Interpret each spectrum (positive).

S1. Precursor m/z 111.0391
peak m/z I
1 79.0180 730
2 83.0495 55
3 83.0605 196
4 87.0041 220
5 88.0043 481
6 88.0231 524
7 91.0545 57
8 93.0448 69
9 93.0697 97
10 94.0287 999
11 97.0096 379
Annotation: No formula scored well. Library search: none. Observed at 2.6 min.

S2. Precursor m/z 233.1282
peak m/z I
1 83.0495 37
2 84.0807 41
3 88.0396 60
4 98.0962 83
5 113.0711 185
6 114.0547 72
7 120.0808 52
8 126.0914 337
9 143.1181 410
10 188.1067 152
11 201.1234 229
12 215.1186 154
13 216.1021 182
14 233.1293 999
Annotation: Composition C13H17N2O2+; not identified further. A better scan would help confirm this. Confidence 0.95. Observed at 2.6 min.
Fragment ions: 83.0495: C5H7O+; 84.0807: C5H10N+; 88.0396: C3H6NO2+; 98.0962: C6H12N+; 113.0711: C5H9N2O+; 114.0547: C5H8NO2+; 120.0808: C8H10N+; 126.0914: C7H12NO+; 188.1067: C12H14NO+ (CH3NO lost); 215.1186: C13H15N2O+ (H2O lost); 216.1021: C13H14NO2+ (NH3 lost); 233.1293: C13H17N2O2+ precursor

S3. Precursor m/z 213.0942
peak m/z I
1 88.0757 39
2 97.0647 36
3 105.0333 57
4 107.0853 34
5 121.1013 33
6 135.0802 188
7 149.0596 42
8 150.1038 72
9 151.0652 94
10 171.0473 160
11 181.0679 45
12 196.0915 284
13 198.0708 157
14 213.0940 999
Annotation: Mass differences fit CH4O to 181.0679, C3H6 to 171.0473. Fragments with one fitting formula: 135.0802 C9H11O+, 121.1013 C9H13+, 107.0853 C8H11+, 97.0647 C6H9O+, 88.0757 C4H10NO+. No formula scored well. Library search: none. Observed at 2.7 min.

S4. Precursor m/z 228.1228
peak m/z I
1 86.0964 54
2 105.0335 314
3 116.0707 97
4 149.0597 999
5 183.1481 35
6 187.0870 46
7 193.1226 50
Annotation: Likely 2-(2-Hydroxyethoxy)ethyl benzoate, O=C(OCCOCCO)c1ccccc1 (C11H14O4, [M+NH4]+). Confidence 0.75. Observed at 2.7 min.
Chance of each structure for C11H14O4 [M+NH4]+: 2-(2-Hydroxyethoxy)ethyl benzoate, O=C(OCCOCCO)c1ccccc1 0.75; not listed 0.25
Fragment ions: 105.0335: C7H5O+ benzoyl; 149.0597: C9H9O2+ (C2H9NO2 lost)

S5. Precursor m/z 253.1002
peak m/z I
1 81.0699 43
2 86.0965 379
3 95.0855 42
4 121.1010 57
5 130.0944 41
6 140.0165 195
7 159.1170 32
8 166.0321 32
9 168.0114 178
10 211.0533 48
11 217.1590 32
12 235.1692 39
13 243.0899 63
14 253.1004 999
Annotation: Best ion formula, uncertain: C12H17N2O2S+. Confidence 0.57. Observed at 2.8 min.
Fragment ions: 81.0699: C6H9+; 86.0965: C5H12N+; 95.0855: C7H11+; 121.1010: C9H13+; 140.0165: C6H6NOS+; 159.1170: C12H15+ (H2N2O2S lost); 166.0321: C8H8NOS+ (C4H9NO lost); 168.0114: C7H6NO2S+ (C5H11N lost); 211.0533: C9H11N2O2S+ (C3H6 lost); 253.1004: C12H17N2O2S+ precursor

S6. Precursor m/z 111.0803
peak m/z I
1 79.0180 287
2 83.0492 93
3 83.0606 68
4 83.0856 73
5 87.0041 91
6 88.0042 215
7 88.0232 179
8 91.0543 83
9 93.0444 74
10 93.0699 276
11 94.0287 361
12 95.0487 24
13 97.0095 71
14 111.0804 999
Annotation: Ion C7H11O+, likely [M+H]+ of C7H10O; structure open. Observed at 2.8 min.

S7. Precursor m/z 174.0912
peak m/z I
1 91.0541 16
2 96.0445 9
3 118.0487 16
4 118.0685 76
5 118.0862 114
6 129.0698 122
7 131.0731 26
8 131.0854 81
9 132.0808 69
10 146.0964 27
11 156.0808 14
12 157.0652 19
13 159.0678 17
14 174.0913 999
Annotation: Ion C11H12NO+, likely [M+H]+ of C11H11NO; structure open. Confidence 0.73. Observed at 2.8 min.
Fragment ions: 91.0541: C7H7+ (C4H5NO lost); 96.0445: C5H6NO+ (C6H6 lost); 129.0698: C10H9+ (CH3NO lost); 131.0854: C10H11+ (HNCO lost); 132.0808: C9H10N+ (C2H2O lost); 146.0964: C10H12N+ (CO lost); 156.0808: C11H10N+ (H2O lost); 157.0652: C11H9O+ (NH3 lost); 159.0678: C10H9NO+•; 174.0913: C11H12NO+ precursor

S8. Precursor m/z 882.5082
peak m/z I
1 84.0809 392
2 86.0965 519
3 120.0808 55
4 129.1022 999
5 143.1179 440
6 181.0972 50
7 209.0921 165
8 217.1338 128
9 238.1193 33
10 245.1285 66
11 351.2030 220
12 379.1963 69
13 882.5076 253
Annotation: Fragments with one fitting formula: 143.1179 C7H15N2O+, 129.1022 C6H13N2O+, 120.0808 C8H10N+, 86.0965 C5H12N+, 84.0809 C5H10N+. Commonly read as 86.0965 (leucine or isoleucine immonium), 84.0809 (lysine or pipecolate immonium), though other structures fit. No formula scored well. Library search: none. Observed at 2.9 min.

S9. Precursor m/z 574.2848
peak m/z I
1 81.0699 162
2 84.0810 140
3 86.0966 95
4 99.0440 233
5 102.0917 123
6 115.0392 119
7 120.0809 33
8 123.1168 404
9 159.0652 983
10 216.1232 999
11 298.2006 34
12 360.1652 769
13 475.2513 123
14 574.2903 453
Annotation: Best ion formula, uncertain: C27H44NO12+. Confidence 0.78. Observed at 2.9 min.
Fragment ions: 81.0699: C6H9+; 84.0810: C5H10N+; 86.0966: C5H12N+; 99.0440: C5H7O2+; 102.0917: C5H12NO+; 115.0392: C5H7O3+; 123.1168: C9H15+; 159.0652: C7H11O4+; 216.1232: C10H18NO4+; 360.1652: C16H26NO8+; 475.2513: C23H39O10+ (C4H5NO2 lost); 574.2903: C27H44NO12+ precursor

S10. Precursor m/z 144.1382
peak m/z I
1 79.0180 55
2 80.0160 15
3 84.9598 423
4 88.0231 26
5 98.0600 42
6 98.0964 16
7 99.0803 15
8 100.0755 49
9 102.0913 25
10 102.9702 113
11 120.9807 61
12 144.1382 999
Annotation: Composition C8H18NO+; not identified further. A better scan would help confirm this. Observed at 2.9 min.

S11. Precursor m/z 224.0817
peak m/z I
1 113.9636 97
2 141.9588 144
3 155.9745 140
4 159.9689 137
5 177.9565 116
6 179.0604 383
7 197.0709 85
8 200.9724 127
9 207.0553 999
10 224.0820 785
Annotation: Tentatively phenazine-1-carboxamide, NC(=O)c1cccc2nc3ccccc3nc12 (C13H9N3O, [M+H]+). A better scan would help confirm this. Confidence 0.61. Observed at 3.0 min.
Chance of each structure for C13H9N3O [M+H]+: phenazine-1-carboxamide, NC(=O)c1cccc2nc3ccccc3nc12 0.61; not listed 0.39
Fragment ions: 179.0604: C12H7N2+ (CH3NO lost); 197.0709: C12H9N2O+ (HCN lost); 207.0553: C13H7N2O+ (NH3 lost); 224.0820: C13H10N3O+ precursor

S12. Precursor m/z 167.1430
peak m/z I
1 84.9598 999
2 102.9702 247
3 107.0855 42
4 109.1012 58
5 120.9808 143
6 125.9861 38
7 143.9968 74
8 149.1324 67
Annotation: Composition C11H19O+; not identified further. Some main peaks are unassigned, so the spectrum may be mixed. Observed at 3.0 min.

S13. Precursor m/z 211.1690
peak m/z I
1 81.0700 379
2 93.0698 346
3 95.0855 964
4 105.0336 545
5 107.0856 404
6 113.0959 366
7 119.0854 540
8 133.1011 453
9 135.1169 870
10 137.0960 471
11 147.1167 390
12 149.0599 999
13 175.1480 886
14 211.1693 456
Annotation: Mass differences fit 2 H2O to 175.1480. Fragments with one fitting formula: 137.0960 C9H13O+, 135.1169 C10H15+, 113.0959 C7H13O+, 107.0856 C8H11+, 95.0855 C7H11+, 93.0698 C7H9+, 81.0700 C6H9+. No formula scored well. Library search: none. Observed at 3.0 min.

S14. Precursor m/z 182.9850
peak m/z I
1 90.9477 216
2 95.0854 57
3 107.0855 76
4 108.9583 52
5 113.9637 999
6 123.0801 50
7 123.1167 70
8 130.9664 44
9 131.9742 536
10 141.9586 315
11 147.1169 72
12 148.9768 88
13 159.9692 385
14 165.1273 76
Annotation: Reads as inorganic or metal-containing ion. A better scan would help confirm this. Confidence 0.78. Observed at 3.1 min.

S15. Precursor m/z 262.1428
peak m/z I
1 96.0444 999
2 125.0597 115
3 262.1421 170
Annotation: Ion C15H20NO3+, likely [M+H]+ of C15H19NO3; structure open. Confidence 0.74. Observed at 3.1 min.
Fragment ions: 96.0444: C5H6NO+; 125.0597: C7H9O2+; 262.1421: C15H20NO3+ precursor

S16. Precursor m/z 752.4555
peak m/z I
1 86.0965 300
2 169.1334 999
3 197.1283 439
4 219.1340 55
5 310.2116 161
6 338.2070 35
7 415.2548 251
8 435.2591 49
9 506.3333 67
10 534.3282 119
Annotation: Fragments with one fitting formula: 169.1334 C9H17N2O+, 86.0965 C5H12N+. Commonly read as 86.0965 (leucine or isoleucine immonium), though other structures fit. No formula scored well. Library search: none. Observed at 3.1 min.

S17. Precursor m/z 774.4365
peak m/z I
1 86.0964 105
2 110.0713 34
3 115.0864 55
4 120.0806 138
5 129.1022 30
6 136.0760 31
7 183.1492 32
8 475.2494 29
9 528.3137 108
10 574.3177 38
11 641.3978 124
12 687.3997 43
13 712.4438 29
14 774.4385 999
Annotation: Fragments with one fitting formula: 136.0760 C8H10NO+, 129.1022 C6H13N2O+, 120.0806 C8H10N+, 115.0864 C5H11N2O+, 110.0713 C5H8N3+, 86.0964 C5H12N+. Commonly read as 136.0760 (tyrosine immonium), 120.0806 (phenylalanine immonium), 110.0713 (histidine immonium), though other structures fit. No formula scored well. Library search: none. Observed at 3.1 min.

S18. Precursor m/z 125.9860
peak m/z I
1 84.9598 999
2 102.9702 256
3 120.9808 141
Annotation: Likely calcium adduct ion: CaC3H4NO2+. Confidence 0.65. Observed at 3.1 min.

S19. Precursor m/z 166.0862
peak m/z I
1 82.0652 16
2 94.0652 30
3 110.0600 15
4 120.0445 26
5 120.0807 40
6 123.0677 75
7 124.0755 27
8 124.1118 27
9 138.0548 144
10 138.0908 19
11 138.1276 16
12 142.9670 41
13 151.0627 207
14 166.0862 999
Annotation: Ion C9H12NO2+, likely [M+H]+ of C9H11NO2; structure open. Confidence 0.73. Observed at 3.2 min.
Fragment ions: 82.0652: C5H8N+ (C4H4O2 lost); 94.0652: C6H8N+ (C3H4O2 lost); 110.0600: C6H8NO+ (C3H4O lost); 120.0445: C7H6NO+ (C2H6O lost); 120.0807: C8H10N+ (CH2O2 lost); 123.0677: C7H9NO+•; 124.0755: C7H10NO+ (C2H2O lost); 138.0548: C7H8NO2+ (C2H4 lost); 138.0908: C8H12NO+ (CO lost); 151.0627: C8H9NO2+•; 166.0862: C9H12NO2+ precursor

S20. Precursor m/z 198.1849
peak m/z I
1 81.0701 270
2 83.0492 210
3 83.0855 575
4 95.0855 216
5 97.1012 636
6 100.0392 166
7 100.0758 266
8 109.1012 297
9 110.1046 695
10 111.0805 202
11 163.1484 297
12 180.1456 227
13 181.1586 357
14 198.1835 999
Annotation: Composition C12H24NO+; not identified further. Confidence 0.98. Observed at 3.2 min.
Chance of each structure: Azacyclotridecan-2-one, O=C1CCCCCCCCCCCN1 as [M+H]+ 0.29; 12-Aminododecanoic acid, NCCCCCCCCCCCC(=O)O as [M+H-H2O]+ 0.07; 4-(2,2,3-trimethylcyclopentyl)butanamide, CC1CCC(CCCC(N)=O)C1(C)C as [M+H]+ 0.04; not listed 0.60
Fragment ions: 81.0701: C6H9+; 83.0492: C5H7O+; 83.0855: C6H11+; 95.0855: C7H11+; 97.1012: C7H13+; 100.0758: C5H10NO+ (C7H14 lost); 109.1012: C8H13+ (C4H11NO lost); 111.0805: C7H11O+ (C5H13N lost); 163.1484: C12H19+ (H2O + NH3 lost); 181.1586: C12H21O+ (NH3 lost); 198.1835: C12H24NO+ precursor

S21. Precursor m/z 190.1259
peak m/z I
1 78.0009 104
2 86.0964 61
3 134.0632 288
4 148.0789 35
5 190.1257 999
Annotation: Ion C9H20NOS+, likely [M+H]+ of C9H19NOS; structure open. Confidence 0.87. Observed at 3.2 min.
Fragment ions: 78.0009: CH4NOS+; 86.0964: C5H12N+; 134.0632: C5H12NOS+ (C4H8 lost); 148.0789: C6H14NOS+ (C3H6 lost); 190.1257: C9H20NOS+ precursor

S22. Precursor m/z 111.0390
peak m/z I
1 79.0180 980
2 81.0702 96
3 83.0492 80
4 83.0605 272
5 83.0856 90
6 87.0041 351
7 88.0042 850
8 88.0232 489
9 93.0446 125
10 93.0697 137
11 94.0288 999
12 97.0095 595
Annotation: No formula scored well. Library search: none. Observed at 3.2 min.

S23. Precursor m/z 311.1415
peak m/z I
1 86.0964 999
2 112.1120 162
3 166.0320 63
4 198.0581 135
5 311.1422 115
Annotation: Candidate ion formulas, none certain: C15H23N2O3S+ (100% of fragment height). The first would be C15H22N2O3S as [M+H]+. Assuming C15H23N2O3S+: assigned ions: 198.0581 C9H12NO2S+, 166.0320 C8H8NOS+, 112.1120 C7H14N+, 86.0964 C5H12N+. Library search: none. Observed at 3.2 min.

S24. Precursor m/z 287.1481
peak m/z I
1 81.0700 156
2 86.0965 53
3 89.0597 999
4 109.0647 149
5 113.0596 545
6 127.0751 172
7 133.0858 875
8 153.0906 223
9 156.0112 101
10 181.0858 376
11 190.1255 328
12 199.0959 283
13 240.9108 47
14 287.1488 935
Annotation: Best ion formula, uncertain: C14H23O6+. This spectrum alone may not be enough to confirm it. Confidence 0.58. Observed at 3.2 min.
Fragment ions: 81.0700: C6H9+; 89.0597: C4H9O2+; 109.0647: C7H9O+; 113.0596: C6H9O2+; 127.0751: C7H11O2+; 133.0858: C6H13O3+; 153.0906: C9H13O2+; 181.0858: C10H13O3+; 199.0959: C10H15O4+ (C4H8O2 lost); 287.1488: C14H23O6+ precursor

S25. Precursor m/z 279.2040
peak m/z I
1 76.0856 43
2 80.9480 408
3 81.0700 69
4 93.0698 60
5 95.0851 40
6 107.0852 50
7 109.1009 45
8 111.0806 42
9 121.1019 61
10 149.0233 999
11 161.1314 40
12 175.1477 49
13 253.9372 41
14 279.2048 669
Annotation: Composition C14H28N2NaO2+; not identified further. This ion alone may not settle the call. Observed at 3.3 min.

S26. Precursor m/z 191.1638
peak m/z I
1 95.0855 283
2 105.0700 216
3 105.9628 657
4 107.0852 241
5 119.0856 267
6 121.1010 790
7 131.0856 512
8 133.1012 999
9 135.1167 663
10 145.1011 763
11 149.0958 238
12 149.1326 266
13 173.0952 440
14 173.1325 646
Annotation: No formula scored well. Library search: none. Observed at 3.3 min.

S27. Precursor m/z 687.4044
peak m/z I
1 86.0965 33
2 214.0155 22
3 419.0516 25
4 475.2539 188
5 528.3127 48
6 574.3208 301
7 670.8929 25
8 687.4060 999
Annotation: Ion C33H56N6NaO8+, likely [M+Na]+ of C33H56N6O8; structure open. A better scan would help confirm this. Confidence 0.89. Observed at 3.4 min.
Fragment ions: 86.0965: C5H12N+; 687.4060: C33H56N6NaO8+ precursor

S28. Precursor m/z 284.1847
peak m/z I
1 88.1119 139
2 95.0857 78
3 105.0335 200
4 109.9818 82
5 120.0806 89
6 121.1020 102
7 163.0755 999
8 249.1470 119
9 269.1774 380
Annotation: Best ion formula, uncertain: C15H26NO4+. A better scan would help confirm this. Observed at 3.4 min.

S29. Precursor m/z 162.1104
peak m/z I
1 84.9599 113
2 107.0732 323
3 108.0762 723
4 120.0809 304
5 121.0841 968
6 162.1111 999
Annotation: Composition C10H13N2+; not identified further. What was isolated is the M+1 isotope of that ion. Observed at 3.5 min.

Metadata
Organism: Homo sapiens
Mass spectrometer: Q Exactive
Preparation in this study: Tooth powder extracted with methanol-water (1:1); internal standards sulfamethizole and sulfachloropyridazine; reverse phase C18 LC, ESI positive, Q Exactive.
Material: tooth powder
Method: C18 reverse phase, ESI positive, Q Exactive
Clinical group: no disease reported
Extract: methanol-water (1:1)
Title: phase2 1000 teeth
Repository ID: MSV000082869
